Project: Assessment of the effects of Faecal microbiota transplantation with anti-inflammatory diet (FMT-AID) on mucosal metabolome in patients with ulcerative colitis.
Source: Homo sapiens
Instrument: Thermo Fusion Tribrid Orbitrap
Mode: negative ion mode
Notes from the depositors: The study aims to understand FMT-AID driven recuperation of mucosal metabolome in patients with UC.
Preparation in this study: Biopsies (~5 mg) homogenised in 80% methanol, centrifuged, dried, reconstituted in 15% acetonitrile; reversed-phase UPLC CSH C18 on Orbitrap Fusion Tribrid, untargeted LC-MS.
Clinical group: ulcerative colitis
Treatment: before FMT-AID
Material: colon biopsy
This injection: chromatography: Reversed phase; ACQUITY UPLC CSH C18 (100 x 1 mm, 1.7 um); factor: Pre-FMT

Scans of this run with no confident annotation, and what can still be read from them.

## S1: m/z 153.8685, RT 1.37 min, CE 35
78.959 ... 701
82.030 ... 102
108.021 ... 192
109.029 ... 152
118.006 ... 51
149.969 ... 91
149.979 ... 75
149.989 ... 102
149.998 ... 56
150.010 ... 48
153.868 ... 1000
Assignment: Unknown.

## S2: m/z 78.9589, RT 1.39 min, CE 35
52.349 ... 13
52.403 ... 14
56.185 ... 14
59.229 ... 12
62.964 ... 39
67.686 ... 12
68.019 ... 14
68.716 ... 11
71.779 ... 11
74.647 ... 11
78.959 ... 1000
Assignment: Ion formula O3P-; adduct and structure open. Possibly formed in the source.

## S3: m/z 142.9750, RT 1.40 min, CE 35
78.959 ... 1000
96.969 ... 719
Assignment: Tentative composition CH4O6P-.
Assigned peaks: 78.959 O3P- | 96.969 H2O4P-

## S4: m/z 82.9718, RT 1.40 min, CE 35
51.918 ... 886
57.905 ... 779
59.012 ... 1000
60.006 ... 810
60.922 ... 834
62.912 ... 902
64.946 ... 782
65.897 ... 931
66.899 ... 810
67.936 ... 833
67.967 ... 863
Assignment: Reads as inorganic or metal-containing ion.

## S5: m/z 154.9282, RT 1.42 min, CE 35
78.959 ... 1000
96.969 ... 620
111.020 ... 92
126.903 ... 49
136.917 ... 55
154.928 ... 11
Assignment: Reads as inorganic or metal-containing ion.

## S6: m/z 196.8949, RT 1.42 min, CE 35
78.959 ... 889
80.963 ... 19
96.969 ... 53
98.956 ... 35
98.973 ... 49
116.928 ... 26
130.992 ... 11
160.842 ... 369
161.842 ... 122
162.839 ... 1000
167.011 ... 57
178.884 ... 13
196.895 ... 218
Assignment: Reads as inorganic or metal-containing ion. The spectrum may be mixed.

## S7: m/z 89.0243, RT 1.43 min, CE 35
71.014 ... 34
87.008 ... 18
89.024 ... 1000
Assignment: Tentatively Lactic acid, CC(O)C(=O)O (C3H6O3, [M-H]-). A better scan would help confirm this.
Assigned peaks: 71.014 C3H3O2- | 89.024 C3H5O3- precursor
Possible structures for C3H6O3 [M-H]- (probability): 67% Lactic acid, CC(O)C(=O)O | 7% Dihydroxyacetone, O=C(CO)CO | 26% none of these

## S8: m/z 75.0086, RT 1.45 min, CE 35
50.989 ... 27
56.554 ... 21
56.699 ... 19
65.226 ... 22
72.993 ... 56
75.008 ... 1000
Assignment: C2H3O3-; most likely C2H4O3 as [M-H]-. No structure assigned.

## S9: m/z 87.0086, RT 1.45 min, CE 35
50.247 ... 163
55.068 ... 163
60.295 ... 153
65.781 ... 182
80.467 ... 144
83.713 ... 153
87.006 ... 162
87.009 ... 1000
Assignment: Ion formula C3H3O3-; adduct and structure open. Possibly formed in the source.

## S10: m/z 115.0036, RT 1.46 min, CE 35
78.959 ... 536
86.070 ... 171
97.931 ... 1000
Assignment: Tentative composition C4H3O4-. Much of the strong signal is not assigned to this ion. The spectrum may be mixed.

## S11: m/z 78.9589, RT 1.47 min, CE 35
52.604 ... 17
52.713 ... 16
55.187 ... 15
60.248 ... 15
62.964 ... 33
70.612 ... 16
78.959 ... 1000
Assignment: Ion formula O3P-; adduct and structure open. Possibly formed in the source.

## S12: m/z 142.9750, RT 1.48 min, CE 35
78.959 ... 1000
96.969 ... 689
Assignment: Tentative composition CH4O6P-.
Assigned peaks: 78.959 O3P- | 96.969 H2O4P-

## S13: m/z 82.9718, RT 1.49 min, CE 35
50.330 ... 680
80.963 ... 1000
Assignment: Reads as inorganic or metal-containing ion. A better scan would help confirm this.

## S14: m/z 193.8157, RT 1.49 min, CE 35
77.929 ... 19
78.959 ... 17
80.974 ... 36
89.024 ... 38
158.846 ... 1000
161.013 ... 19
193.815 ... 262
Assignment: Reads as inorganic or metal-containing ion. A better scan would help confirm this.

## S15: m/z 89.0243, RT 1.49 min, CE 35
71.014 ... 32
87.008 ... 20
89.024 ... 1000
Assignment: Likely Lactic acid, CC(O)C(=O)O (C3H6O3, [M-H]-). A better scan would help confirm this.
Assigned peaks: 71.014 C3H3O2- | 89.024 C3H5O3- precursor
Possible structures for C3H6O3 [M-H]- (probability): 78% Lactic acid, CC(O)C(=O)O | 5% Dihydroxyacetone, O=C(CO)CO | 17% none of these

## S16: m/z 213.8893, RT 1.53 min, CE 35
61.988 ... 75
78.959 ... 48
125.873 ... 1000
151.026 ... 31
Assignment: Reads as inorganic or metal-containing ion.

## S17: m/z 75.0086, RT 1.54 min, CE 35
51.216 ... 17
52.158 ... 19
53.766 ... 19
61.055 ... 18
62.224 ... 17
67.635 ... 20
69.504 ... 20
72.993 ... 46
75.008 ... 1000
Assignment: Ion formula C2H3O3-; adduct and structure open. A better scan would help confirm this.

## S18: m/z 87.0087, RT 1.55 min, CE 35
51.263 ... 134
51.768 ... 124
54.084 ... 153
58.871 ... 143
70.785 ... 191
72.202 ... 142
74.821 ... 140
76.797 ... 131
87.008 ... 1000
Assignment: Tentative composition C3H3O3-. This ion alone may not settle the call. Much of the strong signal is not assigned to this ion.

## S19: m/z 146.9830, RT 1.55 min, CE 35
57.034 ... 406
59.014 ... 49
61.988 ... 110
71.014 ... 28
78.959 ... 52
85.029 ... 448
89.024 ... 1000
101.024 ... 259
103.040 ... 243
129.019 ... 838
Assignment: Unknown. The spectrum may be mixed.
